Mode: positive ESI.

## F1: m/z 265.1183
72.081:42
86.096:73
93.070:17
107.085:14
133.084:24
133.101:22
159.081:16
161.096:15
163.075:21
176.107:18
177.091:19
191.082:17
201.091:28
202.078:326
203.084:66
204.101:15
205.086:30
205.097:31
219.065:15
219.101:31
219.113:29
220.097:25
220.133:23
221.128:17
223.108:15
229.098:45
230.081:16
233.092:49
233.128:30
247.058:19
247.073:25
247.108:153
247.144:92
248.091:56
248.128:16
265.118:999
Ion formula probably C13H17N2O4+. It comes off at 2.7 min.

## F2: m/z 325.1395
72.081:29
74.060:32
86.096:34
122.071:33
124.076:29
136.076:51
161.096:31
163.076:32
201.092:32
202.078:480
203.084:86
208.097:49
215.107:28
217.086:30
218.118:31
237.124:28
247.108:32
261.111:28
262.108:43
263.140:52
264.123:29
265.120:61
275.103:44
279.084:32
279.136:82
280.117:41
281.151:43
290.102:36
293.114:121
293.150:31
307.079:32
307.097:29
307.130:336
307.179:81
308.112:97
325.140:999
The ion is C15H21N2O6+. This scan alone may not settle the call. It comes off at 2.7 min.

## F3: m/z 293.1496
70.065:13 <C4H8N+>
84.044:12 <C4H6NO+>
86.096:15 <C5H12N+>
133.032:10
133.101:11 <C10H13+ loss of C5H8N2O4>
136.075:15 <C8H10NO+ loss of C7H11NO3>
157.101:11 <C12H13+ loss of C3H8N2O4>
161.096:11 <C11H13O+ loss of C4H8N2O3>
167.081:13 <C8H11N2O2+ loss of C7H10O2>
187.075:10 <C12H11O2+ loss of C3H10N2O2>
187.112:11 <C13H15O+ loss of C2H6N2O3>
201.091:15 <C13H13O2+ loss of C2H8N2O2>
202.078:214
203.082:37
203.154:17 <C13H19N2+ loss of C2H2O4>
205.086:14 <C12H13O3+ loss of C3H8N2O>
205.097:12 <C11H13N2O2+ loss of C4H8O2>
219.101:15 <C13H15O3+ loss of C2H6N2O>
220.097:10 <C12H14NO3+ loss of C3H7NO>
230.118:10 <C14H16NO2+ loss of CH5NO2>
231.149:130 <C14H19N2O+ loss of CH2O3>
233.092:14 <C12H13N2O3+ loss of C3H8O>
233.116:10
247.096:20 <C14H15O4+ loss of CH6N2>
247.109:14 <C13H15N2O3+ loss of C2H6O>
247.144:16 <C14H19N2O2+ loss of CH2O2>
248.127:17 <C14H18NO3+ loss of CH3NO>
249.160:70 <C14H21N2O2+ loss of CO2>
261.087:20
261.123:18 <C14H17N2O3+ loss of CH4O>
265.118:10 <C13H17N2O4+ loss of C2H4>
275.105:45
275.139:125 <C15H19N2O3+ loss of H2O>
276.085:12
276.123:25 <C15H18NO4+ loss of NH3>
293.149:999 <C15H21N2O4+ (precursor)>
Ion formula probably C15H21N2O4+. This scan alone may not settle the call. It comes off at 2.7 min.

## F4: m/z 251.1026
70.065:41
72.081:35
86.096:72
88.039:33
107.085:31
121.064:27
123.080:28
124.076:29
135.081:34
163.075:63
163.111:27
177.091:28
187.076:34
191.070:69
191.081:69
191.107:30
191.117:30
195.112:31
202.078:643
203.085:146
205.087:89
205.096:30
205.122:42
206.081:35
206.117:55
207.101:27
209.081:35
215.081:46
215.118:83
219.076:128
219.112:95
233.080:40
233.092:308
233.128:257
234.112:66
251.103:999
The ion is C12H15N2O4+. This scan alone may not settle the call. It comes off at 2.7 min.

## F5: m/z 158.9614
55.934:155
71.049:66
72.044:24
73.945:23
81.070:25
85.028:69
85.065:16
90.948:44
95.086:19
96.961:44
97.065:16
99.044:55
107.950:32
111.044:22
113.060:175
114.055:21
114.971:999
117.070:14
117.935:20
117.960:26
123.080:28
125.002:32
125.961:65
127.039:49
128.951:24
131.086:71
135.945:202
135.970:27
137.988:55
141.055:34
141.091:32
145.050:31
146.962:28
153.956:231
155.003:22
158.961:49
Likely inorganic or metal-containing ion. It comes off at 2.8 min.

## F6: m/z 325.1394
86.097:42 <C5H12N+>
124.076:34 <C7H10NO+>
149.060:25 <C9H9O2+ loss of C6H12N2O4>
150.055:31 <C8H8NO2+ loss of C7H13NO4>
164.071:25 <C9H10NO2+ loss of C6H11NO4>
191.071:25 <C11H11O3+ loss of C4H10N2O3>
191.107:27 <C12H15O2+ loss of C3H6N2O4>
201.091:31 <C13H13O2+ loss of C2H8N2O4>
202.078:381
203.084:101
205.097:64 <C11H13N2O2+ loss of C4H8O4>
220.097:30 <C12H14NO3+ loss of C3H7NO3>
233.080:24 <C13H13O4+ loss of C2H8N2O2>
233.093:25 <C12H13N2O3+ loss of C3H8O3>
233.129:31 <C13H17N2O2+ loss of C2H4O4>
234.113:30 <C13H16NO3+ loss of C2H5NO3>
246.113:31 <C14H16NO3+ loss of CH5NO3>
247.109:24
248.091:26 <C13H14NO4+ loss of C2H7NO2>
261.125:67
262.108:43 <C14H16NO4+ loss of CH5NO2>
263.140:38 <C14H19N2O3+ loss of CH2O3>
265.119:70 <C13H17N2O4+ loss of C2H4O2>
279.086:40 <C14H15O6+ loss of CH6N2>
279.136:103
280.117:100 <C14H18NO5+ loss of CH3NO>
281.150:38 <C14H21N2O4+ loss of CO2>
289.119:35
290.103:39 <C15H16NO5+ loss of H2O + NH3>
293.114:100 <C14H17N2O5+ loss of CH4O>
293.149:82
307.081:45
307.130:279 <C15H19N2O5+ loss of H2O>
307.166:39
308.113:123 <C15H18NO6+ loss of NH3>
325.140:999 <C15H21N2O6+ (precursor)>
Likely formula C15H20N2O6 ([M+H]+, ion C15H21N2O6+). This scan alone may not settle the call. It comes off at 2.8 min.
Possible structures for C15H20N2O6 [M+H]+ (probability): COC(=O)C(Cc1ccc(O)cc1)NC(=O)CCC(N)C(=O)O (in silico): 0.12; other: 0.88

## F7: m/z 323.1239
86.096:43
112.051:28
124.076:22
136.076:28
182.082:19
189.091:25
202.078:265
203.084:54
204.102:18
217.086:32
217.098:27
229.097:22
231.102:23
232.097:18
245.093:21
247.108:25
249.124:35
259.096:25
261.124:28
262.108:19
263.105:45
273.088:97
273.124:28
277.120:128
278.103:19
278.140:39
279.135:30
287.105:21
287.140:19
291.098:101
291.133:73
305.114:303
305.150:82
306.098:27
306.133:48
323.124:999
Ion formula probably C15H19N2O6+. It comes off at 2.8 min.

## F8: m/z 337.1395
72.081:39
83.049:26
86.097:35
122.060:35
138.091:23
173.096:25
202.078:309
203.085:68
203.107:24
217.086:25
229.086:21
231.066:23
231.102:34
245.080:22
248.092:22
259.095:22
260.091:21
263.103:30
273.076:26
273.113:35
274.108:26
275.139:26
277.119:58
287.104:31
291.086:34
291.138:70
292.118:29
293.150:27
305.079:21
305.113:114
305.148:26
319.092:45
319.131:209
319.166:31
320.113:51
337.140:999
Ion formula probably C16H21N2O6+. It comes off at 2.8 min.

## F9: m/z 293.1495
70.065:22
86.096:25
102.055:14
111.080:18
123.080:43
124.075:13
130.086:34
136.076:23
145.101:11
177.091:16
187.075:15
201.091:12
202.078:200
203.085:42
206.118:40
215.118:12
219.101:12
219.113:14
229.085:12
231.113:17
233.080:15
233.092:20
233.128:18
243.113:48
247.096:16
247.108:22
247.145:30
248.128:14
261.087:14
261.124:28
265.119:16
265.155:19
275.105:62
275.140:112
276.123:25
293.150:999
The ion is C15H21N2O4+. This scan alone may not settle the call. It comes off at 2.8 min.

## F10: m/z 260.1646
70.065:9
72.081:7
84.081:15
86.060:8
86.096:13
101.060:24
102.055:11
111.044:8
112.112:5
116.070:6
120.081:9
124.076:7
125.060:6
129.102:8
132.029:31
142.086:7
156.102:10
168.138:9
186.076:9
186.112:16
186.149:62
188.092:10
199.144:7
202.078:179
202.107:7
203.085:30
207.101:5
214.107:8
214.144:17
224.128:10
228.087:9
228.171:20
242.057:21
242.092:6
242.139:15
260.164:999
By mass alone: 168.138 C10H18NO+, 156.102 C8H14NO2+, 102.055 C4H8NO2+, 101.060 C5H9O2+, 86.096 C5H12N+, 84.081 C5H10N+. No formula scored well. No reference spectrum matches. It comes off at 2.8 min.

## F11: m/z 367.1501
72.081:44 <C4H10N+>
83.049:32 <C5H7O+>
86.096:39 <C5H12N+>
87.044:39 <C4H7O2+>
89.060:37 <C4H9O2+>
111.044:31 <C6H7O2+>
116.071:36 <C5H10NO2+>
164.071:36 <C9H10NO2+>
174.113:56 <C8H16NO3+ loss of C9H7NO4>
175.116:33
189.091:31 <C12H13O2+ loss of C5H10N2O5>
202.078:622
203.071:30
203.084:137
203.107:31 <C13H15O2+ loss of C4H8N2O5>
215.070:33 <C13H11O3+ loss of C4H12N2O4>
215.107:39 <C14H15O2+ loss of C3H8N2O5>
257.118:29 <C16H17O3+ loss of CH6N2O4>
289.119:51 <C15H17N2O4+ loss of C2H6O3>
293.116:40
303.087:71 <C16H15O6+ loss of CH8N2O>
303.123:51
305.150:44 <C16H21N2O4+ loss of CH2O3>
307.129:59 <C15H19N2O5+ loss of C2H4O2>
317.113:73 <C16H17N2O5+ loss of CH6O2>
321.097:64 <C16H17O7+ loss of CH6N2>
321.145:67 <C16H21N2O5+ loss of CH2O2>
322.128:31 <C16H20NO6+ loss of CH3NO>
331.117:31
335.089:35
335.124:146 <C16H19N2O6+ loss of CH4O>
349.103:120
349.140:309 <C17H21N2O6+ loss of H2O>
349.177:43
350.125:35
367.151:999 <C17H23N2O7+ (precursor)>
Ion formula probably C17H23N2O7+. This spectrum alone may not be enough to confirm it. It comes off at 2.8 min.

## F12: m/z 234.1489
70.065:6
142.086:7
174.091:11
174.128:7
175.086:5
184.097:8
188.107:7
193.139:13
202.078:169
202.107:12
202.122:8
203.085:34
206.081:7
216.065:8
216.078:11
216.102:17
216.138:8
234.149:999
Ion formula probably C14H20NO2+. This scan alone may not settle the call. It comes off at 2.8 min.

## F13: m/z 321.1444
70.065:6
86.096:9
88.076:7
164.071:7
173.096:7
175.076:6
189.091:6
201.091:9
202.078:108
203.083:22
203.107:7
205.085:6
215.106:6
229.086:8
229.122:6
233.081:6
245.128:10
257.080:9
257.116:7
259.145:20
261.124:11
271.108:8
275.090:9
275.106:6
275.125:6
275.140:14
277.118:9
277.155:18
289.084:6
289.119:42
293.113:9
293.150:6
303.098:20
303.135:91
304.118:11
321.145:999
The ion is C16H21N2O5+. This scan alone may not settle the call. It comes off at 2.8 min.

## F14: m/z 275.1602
72.081:104 <C4H10N+>
83.049:46 <C5H7O+ loss of C7H16N2O4>
84.045:113 <C4H6NO+ loss of C8H17NO4>
86.097:109 <C5H12N+ loss of C7H11NO5>
98.060:117 <C5H8NO+ loss of C7H15NO4>
116.071:148 <C5H10NO2+ loss of C7H13NO3>
132.102:144 <C6H14NO2+ loss of C6H9NO3>
144.066:69 <C6H10NO3+ loss of C6H13NO2>
173.061:35
173.096:38
176.092:311 <C7H14NO4+ loss of C5H9NO>
187.076:61
197.129:154 <C10H17N2O2+ loss of C2H6O3>
201.091:121
202.078:999
203.083:202
211.113:35
211.145:141 <C11H19N2O2+ loss of CH2O2 + H2O>
215.071:78
215.107:75
216.161:36
229.085:134
229.097:49
229.123:73
233.130:37
243.077:141
243.114:73
243.135:208 <C11H19N2O4+ loss of CH4O>
247.096:63
257.080:43
257.094:81
257.115:35
257.131:71
257.149:546 <C12H21N2O4+ loss of H2O>
258.079:54
275.162:45 <C12H23N2O5+ (precursor)>
Ion formula probably C12H23N2O5+. It comes off at 2.8 min.

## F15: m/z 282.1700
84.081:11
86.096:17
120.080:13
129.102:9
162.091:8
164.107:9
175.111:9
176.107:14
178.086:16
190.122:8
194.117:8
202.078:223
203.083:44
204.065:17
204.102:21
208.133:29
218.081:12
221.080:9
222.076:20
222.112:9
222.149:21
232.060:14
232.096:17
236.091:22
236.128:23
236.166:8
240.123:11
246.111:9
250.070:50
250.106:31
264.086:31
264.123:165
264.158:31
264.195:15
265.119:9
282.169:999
Ion formula probably C15H24NO4+. It comes off at 2.9 min.

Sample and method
Listed for the study as a whole: Synechococcus, environmental samples
Mass spectrometer: Orbitrap Exploris 480
Method: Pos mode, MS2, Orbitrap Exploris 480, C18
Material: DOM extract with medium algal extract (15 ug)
Data set: DOM Interlab Ring Trial LCMS - Lab 26
